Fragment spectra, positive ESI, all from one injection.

dict(id="F1", precursorMz=492.2072, charge="1+", mass_to_charge=np.array([70.0650, 84.0805, 134.0963, 136.0618, 138.0661, 148.1119, 213.1245, 249.1214, 310.1802, 386.1834]), h=np.array([11, 7, 100, 8, 20, 34, 8, 11, 6, 12]), label=["C4H8N+", "C5H10N+", "C9H12N+", "C5H6N5+", "C6H8N3O+", "C10H14N+", "C13H18NaO+", "C11H18N2NaO3+", "", "C19H24N5O4+ (CH7NaO4 lost)"])
-> Ion C20H31N5NaO8+, likely [M+Na]+ of C20H31N5O8; structure open. Likely class: Polypeptides. This scan alone may not settle the call. Estimated probability 0.92. It comes off at 123 s.
Structure candidates for C20H31N5O8 [M+Na]+, most likely first: CC(=O)NC(CO)C(=O)NC(CCC(N)=O)C(=O)N1CCCC1C(=O)N1CCCC1C(=O)O (in silico) 15%; not listed 85%

dict(id="F2", precursorMz=269.1495, charge="1+", mass_to_charge=np.array([70.0649, 84.0804, 87.0438, 123.0913, 137.1072, 156.0269, 169.0970, 183.1129, 223.1092, 269.1501]), h=np.array([21, 21, 32, 16, 23, 18, 46, 99, 17, 100]), label=["C4H8N+ (C9H13NO4 lost)", "C5H10N+ (C8H11NO4 lost)", "C4H7O2+ (C9H14N2O2 lost)", "C7H11N2+ (C6H10O4 lost)", "C8H13N2+ (C5H8O4 lost)", "", "C8H13N2O2+ (C5H8O2 lost)", "C9H15N2O2+ (C4H6O2 lost)", "", "C13H21N2O4+ (precursor)"])
-> Ion formula probably C13H21N2O4+. Estimated probability 0.66. It comes off at 130 s.

dict(id="F3", precursorMz=242.1025, mass_to_charge=np.array([69.0444, 83.0601, 85.0281, 93.0696, 111.0551, 112.0586, 139.0754, 150.0914, 154.0862, 156.1019]), h=np.array([32, 100, 33, 51, 43, 38, 67, 42, 41, 62]), label=["", "", "C4H5O2+ (C7H11NO3 lost)", "C7H9+ (C4H7NO5 lost)", "", "", "C8H11O2+ (C3H5NO3 lost)", "C9H12NO+ (C2H4O4 lost)", "C8H12NO2+ (C3H4O3 lost)", "C8H14NO2+ (C3H2O3 lost)"])
-> Composition C11H16NO5+; not identified further. Estimated probability 1.00. It comes off at 113 s.

dict(id="F4", precursorMz=510.1057, charge="1+", mass_to_charge=np.array([97.0283, 136.0617, 145.0318, 298.0972]), h=np.array([43, 100, 11, 13]), label=["C5H5O2+", "C5H6N5+", "C6H9O2S+", ""])
-> Ion C16H25N5O10PS+, likely [M+H]+ of C16H24N5O10PS; structure open. Likely class: Purine nucleotides. Estimated probability 0.83. It comes off at 124 s.
Structure candidates for C16H24N5O10PS [M+H]+, most likely first: CSCC1OC(n2cnc3c(=N)n(C4OC(COP(=O)(O)O)C(O)C4O)cnc32)C(O)C1O (in silico) 11%; not listed 89%

dict(id="F5", precursorMz=343.0935, charge="1+", mass_to_charge=np.array([70.0648, 72.0804, 84.0804, 86.0963, 134.0965, 200.0351, 255.0777, 256.0616, 301.0838, 343.0938]), h=np.array([21, 4, 9, 4, 10, 100, 6, 21, 10, 30]), label=["C4H8N+", "C4H10N+", "C5H10N+", "C5H12N+", "C9H12N+", "C6H11NNaO3S+ (C6H9NO3 lost)", "C9H16N2NaO3S+ (C3H4O3 lost)", "C9H15NNaO4S+ (C3H5NO2 lost)", "", "C12H20N2NaO6S+ (precursor)"])
-> Ion formula probably C12H20N2NaO6S+. This ion alone may not settle the call. Estimated probability 0.55. It comes off at 127 s.

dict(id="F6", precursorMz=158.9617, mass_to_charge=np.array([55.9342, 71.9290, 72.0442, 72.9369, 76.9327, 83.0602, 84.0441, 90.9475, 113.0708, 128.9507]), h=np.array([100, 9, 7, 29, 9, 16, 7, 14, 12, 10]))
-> Likely inorganic or metal-containing ion. Estimated probability 0.80. It comes off at 126 s.

dict(id="F7", precursorMz=233.1499, charge="1+", mass_to_charge=np.array([56.0497, 58.0653, 74.0603, 84.0448, 86.0968, 132.1028]), h=np.array([26, 5, 100, 3, 25, 8]), label=["C3H6N+ (C7H15NO4 lost)", "C3H8N+ (C7H13NO4 lost)", "C3H8NO+ (C7H13NO3 lost)", "", "C5H12N+ (C5H9NO4 lost)", "C6H14NO2+ (C4H7NO2 lost)"])
-> Ion C10H21N2O4+, likely [M+H]+ of C10H20N2O4; structure open. Likely class: Carboxylic acids and derivatives. Estimated probability 0.99. It comes off at 128 s.
Structure candidates for C10H20N2O4 [M+H]+, most likely first: Threonylleucine, CC(C)CC(NC(=O)C(N)C(C)O)C(=O)O 30%; Thr-Ile, CCC(C)C(NC(=O)C(N)C(C)O)C(=O)O 10%; not listed 60%

dict(id="F8", precursorMz=260.0588, mass_to_charge=np.array([61.0106, 84.0807, 86.0964, 94.0650, 128.0706, 140.0707, 166.0500, 168.0657, 196.1332, 214.1440]), h=np.array([70, 21, 25, 29, 46, 100, 66, 23, 24, 58]), label=["C2H5S+ (C8H9NO5 lost)", "C5H10N+ (C5H4O5S lost)", "", "C6H8N+ (C4H6O5S lost)", "C6H10NO2+ (C4H4O3S lost)", "C7H10NO2+ (C3H4O3S lost)", "C8H8NO3+ (C2H6O2S lost)", "C8H10NO3+ (C2H4O2S lost)", "", ""])
-> Ion C10H14NO5S+, likely [M+H]+ of C10H13NO5S; structure open. Likely class: Carboxylic acids and derivatives. This scan alone may not settle the call. Estimated probability 0.76. It comes off at 137 s.

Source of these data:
Organism or sample type: Amycolatopsis japonicum
Acquired on: Orbitrap ID-X
Preparation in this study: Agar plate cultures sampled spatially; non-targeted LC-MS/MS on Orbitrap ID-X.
Genotype: EDDS gene deletion mutant
Setting: agar plate
Study: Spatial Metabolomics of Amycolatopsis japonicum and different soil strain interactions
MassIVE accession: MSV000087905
